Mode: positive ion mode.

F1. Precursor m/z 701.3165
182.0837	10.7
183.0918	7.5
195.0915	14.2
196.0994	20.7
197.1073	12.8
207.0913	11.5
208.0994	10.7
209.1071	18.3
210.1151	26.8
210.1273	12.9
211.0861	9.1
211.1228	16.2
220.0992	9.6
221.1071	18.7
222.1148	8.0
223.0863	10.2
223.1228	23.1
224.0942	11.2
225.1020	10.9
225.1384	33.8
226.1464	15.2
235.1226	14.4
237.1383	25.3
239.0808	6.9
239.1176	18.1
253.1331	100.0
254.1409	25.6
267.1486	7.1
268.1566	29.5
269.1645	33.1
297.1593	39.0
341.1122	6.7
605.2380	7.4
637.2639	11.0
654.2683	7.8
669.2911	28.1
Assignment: No formula scored well. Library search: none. RT = 14.0 min

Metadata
Sample origin: Arabidopsis thaliana
MS platform: Q Exactive
Preparation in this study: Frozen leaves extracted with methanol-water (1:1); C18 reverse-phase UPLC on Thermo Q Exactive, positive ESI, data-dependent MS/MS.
Sample: extract: methanol-water (1:1); treatment: wounding; material: leaves; time: 0 h after wounding; genotype: sulfotransferase 2a mutant; setting: ambient light; method: C18 reverse phase, positive ESI, Q Exactive
Data set: Athaliana WT mutant 0-6h positive mode
